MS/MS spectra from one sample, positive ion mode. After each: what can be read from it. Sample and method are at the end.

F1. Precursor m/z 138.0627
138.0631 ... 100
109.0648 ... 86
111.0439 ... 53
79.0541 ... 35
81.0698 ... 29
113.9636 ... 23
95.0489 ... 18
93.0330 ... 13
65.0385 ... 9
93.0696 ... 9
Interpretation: Best ion formula, uncertain: C8H9O2+. The selected precursor is its M+1 isotope peak. Confidence 0.88. Observed at 10.5 min.

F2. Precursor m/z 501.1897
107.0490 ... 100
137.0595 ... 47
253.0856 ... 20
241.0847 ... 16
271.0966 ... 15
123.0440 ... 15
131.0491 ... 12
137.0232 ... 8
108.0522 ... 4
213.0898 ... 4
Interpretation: Best ion formula, uncertain: C30H29O7+. Confidence 0.80. Observed at 10.0 min.
Peaks:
- 107.0490 C7H7O+
- 123.0440 C7H7O2+
- 131.0491 C9H7O+
- 137.0232 C7H5O3+
- 137.0595 C8H9O2+
- 241.0847 C15H13O3+
- 253.0856 C16H13O3+
- 271.0966 C16H15O4+

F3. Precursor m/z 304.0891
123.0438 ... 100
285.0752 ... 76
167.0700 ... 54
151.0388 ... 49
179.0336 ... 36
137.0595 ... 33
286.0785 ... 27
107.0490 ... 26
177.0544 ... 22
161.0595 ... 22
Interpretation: Best ion formula, uncertain: C16H15O6+. The selected precursor is its M+1 isotope peak. Confidence 0.61. Observed at 10.2 min.

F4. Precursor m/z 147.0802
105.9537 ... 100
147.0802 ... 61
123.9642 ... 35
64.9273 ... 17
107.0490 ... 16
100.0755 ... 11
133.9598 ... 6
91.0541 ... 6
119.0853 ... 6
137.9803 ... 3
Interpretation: Best ion formula, uncertain: C10H11O+. Much of the strong signal is not assigned to this ion. Observed at 10.3 min.

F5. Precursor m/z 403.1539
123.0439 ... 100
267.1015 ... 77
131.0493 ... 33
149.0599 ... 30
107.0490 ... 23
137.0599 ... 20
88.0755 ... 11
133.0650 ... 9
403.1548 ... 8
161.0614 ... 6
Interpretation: Best ion formula, uncertain: C25H23O5+. Confidence 0.51. Observed at 10.1 min.
Peaks:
- 107.0490 C7H7O+
- 123.0439 C7H7O2+
- 131.0493 C9H7O+
- 133.0650 C9H9O+
- 137.0599 C8H9O2+
- 149.0599 C9H9O2+
- 267.1015 C17H15O3+
- 403.1548 precursor

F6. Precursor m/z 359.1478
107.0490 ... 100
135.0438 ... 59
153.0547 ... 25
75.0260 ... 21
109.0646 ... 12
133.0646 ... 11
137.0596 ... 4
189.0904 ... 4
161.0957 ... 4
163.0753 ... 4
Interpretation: Best ion formula, uncertain: C20H23O6+. Confidence 0.73. Observed at 10.3 min.
Peaks:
- 107.0490 C7H7O+
- 109.0646 C7H9O+
- 133.0646 C9H9O+
- 135.0438 C8H7O2+
- 137.0596 C8H9O2+
- 153.0547 C8H9O3+
- 189.0904 C12H13O2+

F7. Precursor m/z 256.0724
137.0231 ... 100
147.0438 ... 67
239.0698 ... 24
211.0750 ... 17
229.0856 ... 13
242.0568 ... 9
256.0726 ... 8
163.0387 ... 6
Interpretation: Reads as calcium adduct ion (CaC9H16N2O4+). Confidence 0.76. Observed at 10.5 min.

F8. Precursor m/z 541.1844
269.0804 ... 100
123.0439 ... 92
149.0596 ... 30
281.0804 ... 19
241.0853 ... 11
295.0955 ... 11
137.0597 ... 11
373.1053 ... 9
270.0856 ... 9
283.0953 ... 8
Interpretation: Best ion formula, uncertain: C32H29O8+. Confidence 0.63. Observed at 10.2 min.
Peaks:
- 123.0439 C7H7O2+
- 137.0597 C8H9O2+
- 149.0596 C9H9O2+
- 241.0853 C15H13O3+
- 269.0804 C16H13O4+
- 281.0804 C17H13O4+
- 283.0953 C17H15O4+
- 295.0955 C18H15O4+
- 373.1053 C23H17O5+
Candidates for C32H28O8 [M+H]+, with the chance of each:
- COc1ccc2c(c1)OCC(c1cc(-c3oc4cc(OC)ccc4c3Cc3ccc(O)cc3O)c(O)cc1O)C2 (14%)
- COc1ccc(C2=C(c3cc(C4COc5cc(O)ccc5C4)c(O)cc3OC)Cc3ccc(O)cc3O2)c(O)c1 (11%)
- COc1ccc2c(c1)OCC(c1cc(Cc3c(-c4ccc(O)cc4O)oc4cc(OC)ccc34)c(O)cc1O)C2 (4%)
- other (71%)

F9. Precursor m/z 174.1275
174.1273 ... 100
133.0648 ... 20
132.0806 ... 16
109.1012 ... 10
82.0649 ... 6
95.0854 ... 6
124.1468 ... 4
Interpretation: Ion formula C12H16N+; adduct and structure open. Confidence 0.99. Observed at 10.4 min.
Peaks:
- 82.0649 C5H8N+ (C7H8 lost)
- 95.0854 C7H11+ (C5H5N lost)
- 109.1012 C8H13+ (C4H3N lost)
- 132.0806 C9H10N+ (C3H6 lost)
- 174.1273 precursor

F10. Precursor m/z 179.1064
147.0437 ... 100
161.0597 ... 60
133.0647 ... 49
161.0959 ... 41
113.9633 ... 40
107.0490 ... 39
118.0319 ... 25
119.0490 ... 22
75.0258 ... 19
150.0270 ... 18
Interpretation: Ion C11H15O2+, likely [M+H]+ of C11H14O2; structure open. Much of the strong signal is not assigned to this ion. Observed at 10.6 min.

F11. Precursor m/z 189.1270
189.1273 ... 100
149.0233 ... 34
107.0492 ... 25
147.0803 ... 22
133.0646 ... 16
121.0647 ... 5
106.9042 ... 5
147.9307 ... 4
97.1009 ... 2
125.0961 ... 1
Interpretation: Ion C13H17O+, likely [M+H]+ of C13H16O; structure open. Confidence 0.79. Observed at 10.3 min.
Peaks:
- 97.1009 C7H13+ (C6H4O lost)
- 107.0492 C7H7O+ (C6H10 lost)
- 121.0647 C8H9O+ (C5H8 lost)
- 133.0646 C9H9O+ (C4H8 lost)
- 147.0803 C10H11O+ (C3H6 lost)
- 189.1273 precursor

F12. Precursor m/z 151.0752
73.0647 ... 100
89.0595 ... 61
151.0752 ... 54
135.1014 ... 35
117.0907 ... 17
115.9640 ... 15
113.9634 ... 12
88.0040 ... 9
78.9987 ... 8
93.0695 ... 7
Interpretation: Ion formula C9H11O2+; adduct and structure open. Observed at 10.3 min.

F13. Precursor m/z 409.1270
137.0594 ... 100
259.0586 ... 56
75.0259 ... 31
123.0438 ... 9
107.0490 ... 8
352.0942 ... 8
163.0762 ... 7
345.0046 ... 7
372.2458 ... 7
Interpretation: Fragments with one fitting formula: 107.0490 C7H7O+. Formula candidates: C15H25N2O9S+ 0.30. Observed at 10.2 min.

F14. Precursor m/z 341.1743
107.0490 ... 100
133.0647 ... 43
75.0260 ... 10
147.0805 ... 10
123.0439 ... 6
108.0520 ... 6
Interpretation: Ion C21H25O4+, likely [M+H]+ of C21H24O4; structure open. Confidence 0.71. Observed at 10.1 min.
Peaks:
- 107.0490 C7H7O+
- 123.0439 C7H7O2+
- 133.0647 C9H9O+
- 147.0805 C10H11O+

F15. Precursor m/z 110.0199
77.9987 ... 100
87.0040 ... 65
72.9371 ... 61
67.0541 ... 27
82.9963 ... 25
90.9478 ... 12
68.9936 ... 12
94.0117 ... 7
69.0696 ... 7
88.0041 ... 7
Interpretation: Not annotated. Observed at 10.5 min.

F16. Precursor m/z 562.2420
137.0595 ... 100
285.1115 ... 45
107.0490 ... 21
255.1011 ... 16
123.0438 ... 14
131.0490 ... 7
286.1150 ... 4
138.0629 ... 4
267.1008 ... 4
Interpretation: Fragments with one fitting formula: 123.0438 C7H7O2+, 107.0490 C7H7O+. Observed at 10.1 min.

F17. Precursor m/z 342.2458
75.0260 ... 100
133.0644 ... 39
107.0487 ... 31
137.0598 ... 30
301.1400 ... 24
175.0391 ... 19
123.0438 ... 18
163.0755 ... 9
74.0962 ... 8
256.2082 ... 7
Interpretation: Best ion formula, uncertain: C19H36NO2S+. This scan alone may not settle the call. Confidence 0.82. Observed at 10.3 min.
Peaks:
- 74.0962 C4H12N+
- 75.0260 C3H7S+
- 107.0487 C7H7O+
- 123.0438 C7H7O2+
- 133.0644 C9H9O+
- 137.0598 C8H9O2+
- 163.0755 C10H11O2+
- 256.2082 C15H30NS+ (C4H6O2 lost)

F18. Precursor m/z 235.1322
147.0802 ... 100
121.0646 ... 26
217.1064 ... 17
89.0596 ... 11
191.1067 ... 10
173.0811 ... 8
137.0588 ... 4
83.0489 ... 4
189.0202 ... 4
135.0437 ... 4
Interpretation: Ion C14H19O3+, likely [M+H]+ of C14H18O3; structure open. Confidence 0.74. Observed at 10.4 min.
Peaks:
- 121.0646 C8H9O+
- 147.0802 C10H11O+ (C4H8O2 lost)
- 191.1067 C12H15O2+ (C2H4O lost)

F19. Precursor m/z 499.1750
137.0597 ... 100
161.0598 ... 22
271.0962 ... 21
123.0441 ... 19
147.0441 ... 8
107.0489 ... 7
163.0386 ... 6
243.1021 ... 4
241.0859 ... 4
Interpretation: Best ion formula, uncertain: C30H27O7+. Confidence 0.73. Observed at 10.2 min.
Peaks:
- 107.0489 C7H7O+
- 123.0441 C7H7O2+
- 137.0597 C8H9O2+
- 147.0441 C9H7O2+
- 161.0598 C10H9O2+
- 163.0386 C9H7O3+
- 243.1021 C15H15O3+
- 271.0962 C16H15O4+

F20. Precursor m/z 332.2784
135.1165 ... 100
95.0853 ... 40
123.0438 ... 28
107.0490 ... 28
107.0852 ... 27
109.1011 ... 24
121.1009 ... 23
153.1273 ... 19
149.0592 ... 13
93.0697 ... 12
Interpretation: Ion C18H38NO4+, likely [M+NH4]+ of C18H34O4; structure open. Confidence 0.85. Observed at 10.4 min.
Peaks:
- 93.0697 C7H9+
- 95.0853 C7H11+
- 107.0490 C7H7O+
- 107.0852 C8H11+
- 109.1011 C8H13+
- 121.1009 C9H13+
- 123.0438 C7H7O2+
- 135.1165 C10H15+
- 153.1273 C10H17O+
Candidates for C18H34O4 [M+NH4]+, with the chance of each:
- CC(C)CC(C)(C#CC(C)(CC(C)C)OCCO)OCCO (29%)
- other (71%)

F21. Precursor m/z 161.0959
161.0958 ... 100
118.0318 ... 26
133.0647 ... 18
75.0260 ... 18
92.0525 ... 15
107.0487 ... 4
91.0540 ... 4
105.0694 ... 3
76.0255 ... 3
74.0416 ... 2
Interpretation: Ion formula C11H13O+; adduct and structure open. Observed at 10.6 min.

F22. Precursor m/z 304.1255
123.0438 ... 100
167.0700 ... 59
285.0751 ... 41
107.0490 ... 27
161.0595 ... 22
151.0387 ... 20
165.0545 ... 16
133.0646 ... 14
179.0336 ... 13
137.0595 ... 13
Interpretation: Fragments with one fitting formula: 123.0438 C7H7O2+, 107.0490 C7H7O+. Observed at 10.2 min.

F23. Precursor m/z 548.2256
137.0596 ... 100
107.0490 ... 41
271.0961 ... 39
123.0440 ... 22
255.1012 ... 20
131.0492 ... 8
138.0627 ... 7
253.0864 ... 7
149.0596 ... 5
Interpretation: Fragments with one fitting formula: 123.0440 C7H7O2+, 107.0490 C7H7O+. Observed at 10.1 min.

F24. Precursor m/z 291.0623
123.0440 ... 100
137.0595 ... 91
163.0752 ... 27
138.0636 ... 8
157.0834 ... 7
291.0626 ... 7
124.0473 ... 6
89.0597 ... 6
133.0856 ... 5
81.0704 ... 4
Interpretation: Best ion formula, uncertain: C16H12NaO4+. This ion alone may not settle the call. Confidence 0.86. Observed at 10.3 min.
Peaks:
- 123.0440 C7H7O2+
- 137.0595 C8H9O2+
- 291.0626 precursor

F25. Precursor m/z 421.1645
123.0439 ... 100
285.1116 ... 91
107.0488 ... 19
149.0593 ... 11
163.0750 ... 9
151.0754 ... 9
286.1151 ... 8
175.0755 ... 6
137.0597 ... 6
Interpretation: Ion C25H25O6+, likely [M+H]+ of C25H24O6; structure open. Confidence 0.72. Observed at 10.1 min.
Peaks:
- 107.0488 C7H7O+
- 123.0439 C7H7O2+
- 137.0597 C8H9O2+
- 149.0593 C9H9O2+
- 151.0754 C9H11O2+
- 163.0750 C10H11O2+
- 175.0755 C11H11O2+
- 285.1116 C17H17O4+

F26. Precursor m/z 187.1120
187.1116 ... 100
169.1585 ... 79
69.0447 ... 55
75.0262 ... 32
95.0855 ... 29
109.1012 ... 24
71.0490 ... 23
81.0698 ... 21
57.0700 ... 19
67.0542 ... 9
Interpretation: Best ion formula, uncertain: C13H15O+. Possibly formed in the source. Observed at 10.2 min.

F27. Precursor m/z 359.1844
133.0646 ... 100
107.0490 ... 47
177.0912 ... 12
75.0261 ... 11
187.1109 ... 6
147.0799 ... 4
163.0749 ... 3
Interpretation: Ion C21H27O5+, likely [M+H]+ of C21H26O5; structure open. Confidence 0.85. Observed at 10.2 min.
Peaks:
- 107.0490 C7H7O+
- 133.0646 C9H9O+
- 177.0912 C11H13O2+
- 187.1109 C13H15O+
Candidates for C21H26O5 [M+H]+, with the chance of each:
- CC(=O)OC(CCc1ccc(O)cc1)CC(O)CCc1ccc(O)cc1 (36%)
- 3,7-dihydroxy-1,9-bis(4-hydroxyphenyl)nonan-5-one, O=C(CC(O)CCc1ccc(O)cc1)CC(O)CCc1ccc(O)cc1 (10%)
- other (54%)

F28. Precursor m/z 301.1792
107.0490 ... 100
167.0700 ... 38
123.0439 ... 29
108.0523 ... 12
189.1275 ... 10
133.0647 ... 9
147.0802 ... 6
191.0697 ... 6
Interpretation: Tentatively Centrolobol, Oc1ccc(CCCCC(O)CCc2ccc(O)cc2)cc1 (C19H24O3, [M+H]+). Confidence 0.55. Observed at 10.3 min.
Peaks:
- 107.0490 C7H7O+
- 123.0439 C7H7O2+
- 133.0647 C9H9O+
- 147.0802 C10H11O+
- 167.0700 C9H11O3+
- 189.1275 C13H17O+
- 191.0697 C11H11O3+
Candidates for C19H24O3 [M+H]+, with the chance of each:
- Centrolobol, Oc1ccc(CCCCC(O)CCc2ccc(O)cc2)cc1 (55%)
- 4-[6-(4-hydroxyphenyl)-4-methylhexyl]benzene-1,2-diol, CC(CCCc1ccc(O)c(O)c1)CCc1ccc(O)cc1 (5%)
- other (40%)

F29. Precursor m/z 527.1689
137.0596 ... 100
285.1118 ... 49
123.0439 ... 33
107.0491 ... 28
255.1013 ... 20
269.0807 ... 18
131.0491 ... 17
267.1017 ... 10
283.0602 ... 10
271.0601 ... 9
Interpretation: Formula candidates: C31H27O8+ 0.58. Assuming C31H27O8+: peaks explained: 285.1118 C17H17O4+, 283.0602 C16H11O5+, 271.0601 C15H11O5+, 269.0807 C16H13O4+, 267.1017 C17H15O3+, 255.1013 C16H15O3+, 137.0596 C8H9O2+, 131.0491 C9H7O+, 123.0439 C7H7O2+, 107.0491 C7H7O+. Observed at 10.1 min.

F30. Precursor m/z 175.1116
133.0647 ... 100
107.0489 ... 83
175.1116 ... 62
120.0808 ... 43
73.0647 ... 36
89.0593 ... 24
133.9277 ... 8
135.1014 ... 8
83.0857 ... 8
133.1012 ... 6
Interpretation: Neutral losses: C3H6 to 133.0647, C5H8 to 107.0489. Fragments with one fitting formula: 133.1012 C10H13+, 120.0808 C8H10N+, 107.0489 C7H7O+, 83.0857 C6H11+. Often a marker: 120.0808 (phenylalanine immonium); isomers are possible. Observed at 10.6 min.

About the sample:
Organisms in the study include: Aspergillaceae sp., Meruliaceae sp.
Acquired on: Q Exactive Plus
Study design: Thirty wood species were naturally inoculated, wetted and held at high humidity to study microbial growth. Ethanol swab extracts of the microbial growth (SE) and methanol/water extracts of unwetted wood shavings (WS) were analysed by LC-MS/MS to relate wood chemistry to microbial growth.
Preparation in this study: Swabs extracted in ethanol, dried and reconstituted in 5% acetonitrile/water with 0.1% formic acid; wood shavings (20 mg) extracted in 50/50 methanol/water overnight; reversed-phase LC-MS/MS on Q Exactive Plus.
This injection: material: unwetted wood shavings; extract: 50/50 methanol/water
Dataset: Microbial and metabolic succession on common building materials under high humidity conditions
Keywords: metabolomics, built environment, wood
MassIVE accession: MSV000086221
